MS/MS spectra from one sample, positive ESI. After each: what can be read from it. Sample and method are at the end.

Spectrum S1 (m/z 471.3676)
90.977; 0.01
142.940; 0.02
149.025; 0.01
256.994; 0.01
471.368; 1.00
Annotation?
Ion formula probably C27H51O6+. Retention time: 7.5 min.

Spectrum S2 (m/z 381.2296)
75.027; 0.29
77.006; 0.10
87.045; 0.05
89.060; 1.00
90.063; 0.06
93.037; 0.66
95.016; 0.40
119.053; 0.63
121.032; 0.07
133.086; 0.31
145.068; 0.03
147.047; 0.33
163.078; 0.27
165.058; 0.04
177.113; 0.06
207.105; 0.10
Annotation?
By mass alone: 133.086 C6H13O3+, 89.060 C4H9O2+, 87.045 C4H7O2+. Often a marker: 133.086 (polyethylene glycol unit), 89.060 (polyethylene glycol unit); isomers are possible. Tentative formulas, best first: C18H37O6S+ (91% of fragment height). Retention time: 6.0 min.

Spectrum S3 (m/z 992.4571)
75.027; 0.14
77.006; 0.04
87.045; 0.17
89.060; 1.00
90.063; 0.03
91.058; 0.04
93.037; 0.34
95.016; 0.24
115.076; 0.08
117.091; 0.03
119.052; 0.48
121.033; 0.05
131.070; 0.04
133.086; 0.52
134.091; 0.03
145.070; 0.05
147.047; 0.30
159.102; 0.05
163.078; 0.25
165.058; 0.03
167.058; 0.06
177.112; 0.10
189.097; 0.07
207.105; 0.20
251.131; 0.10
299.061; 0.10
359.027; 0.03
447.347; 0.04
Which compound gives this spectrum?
By mass alone: 159.102 C8H15O3+, 133.086 C6H13O3+, 115.076 C6H11O2+, 89.060 C4H9O2+, 87.045 C4H7O2+. Often a marker: 133.086 (polyethylene glycol unit), 89.060 (polyethylene glycol unit); isomers are possible. Retention time: 5.9 min.

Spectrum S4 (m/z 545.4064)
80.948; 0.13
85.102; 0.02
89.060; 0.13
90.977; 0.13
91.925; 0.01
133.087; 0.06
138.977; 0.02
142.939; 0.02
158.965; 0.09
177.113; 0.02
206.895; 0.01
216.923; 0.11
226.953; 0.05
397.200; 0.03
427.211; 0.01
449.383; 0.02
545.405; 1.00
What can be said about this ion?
By mass alone: 133.087 C6H13O3+, 89.060 C4H9O2+, 85.102 C6H13+. Often a marker: 133.087 (polyethylene glycol unit), 89.060 (polyethylene glycol unit); isomers are possible. Retention time: 7.8 min.

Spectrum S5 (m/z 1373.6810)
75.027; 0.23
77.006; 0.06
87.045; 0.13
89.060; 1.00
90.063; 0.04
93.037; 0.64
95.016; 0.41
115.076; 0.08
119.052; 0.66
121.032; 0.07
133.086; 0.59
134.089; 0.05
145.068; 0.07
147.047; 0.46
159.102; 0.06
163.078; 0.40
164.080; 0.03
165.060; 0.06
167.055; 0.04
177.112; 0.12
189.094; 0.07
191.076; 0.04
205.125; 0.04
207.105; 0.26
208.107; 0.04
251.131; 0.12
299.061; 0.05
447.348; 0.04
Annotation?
By mass alone: 159.102 C8H15O3+, 133.086 C6H13O3+, 115.076 C6H11O2+, 89.060 C4H9O2+, 87.045 C4H7O2+. Often a marker: 133.086 (polyethylene glycol unit), 89.060 (polyethylene glycol unit); isomers are possible. Retention time: 6.4 min.

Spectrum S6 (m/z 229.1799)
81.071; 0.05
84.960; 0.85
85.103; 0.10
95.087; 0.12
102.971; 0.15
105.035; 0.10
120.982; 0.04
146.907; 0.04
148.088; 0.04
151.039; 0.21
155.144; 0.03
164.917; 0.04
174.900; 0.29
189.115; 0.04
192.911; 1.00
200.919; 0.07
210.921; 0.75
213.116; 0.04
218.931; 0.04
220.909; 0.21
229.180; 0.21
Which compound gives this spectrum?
Ion formula probably C13H25O3+. This spectrum alone may not be enough to confirm it. Much of the strong signal is not assigned to this ion. Retention time: 8.1 min.

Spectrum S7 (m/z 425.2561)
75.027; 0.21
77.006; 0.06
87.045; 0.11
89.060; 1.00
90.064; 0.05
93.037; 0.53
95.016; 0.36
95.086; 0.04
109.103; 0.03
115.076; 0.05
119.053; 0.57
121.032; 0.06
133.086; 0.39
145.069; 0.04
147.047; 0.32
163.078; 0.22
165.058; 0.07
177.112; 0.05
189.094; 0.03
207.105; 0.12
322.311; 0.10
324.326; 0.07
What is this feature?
Tentative formulas, best first: C20H41O7S+ (90% of fragment height). Top candidate: [M+H]+ of C20H40O7S. Assuming C20H41O7S+: assigned ions: 207.105 C9H19O3S+, 177.112 C8H17O4+, 165.058 C6H13O3S+, 163.078 C7H15O2S+, 147.047 C6H11O2S+, 133.086 C6H13O3+, 121.032 C4H9O2S+, 119.053 C5H11OS+, 115.076 C6H11O2+, 95.086 C7H11+, 95.016 C2H7O2S+, 93.037 C3H9OS+, 89.060 C4H9O2+, 87.045 C4H7O2+, 77.006 C2H5OS+, 75.027 C3H7S+. Retention time: 6.1 min.

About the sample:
Listed for the study as a whole: Homo sapiens, environmental samples
Instrument: Orbitrap (Q-Exactive)
Study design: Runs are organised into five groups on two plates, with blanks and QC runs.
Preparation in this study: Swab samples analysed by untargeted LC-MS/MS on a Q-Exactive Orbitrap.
Material: swab
Accession: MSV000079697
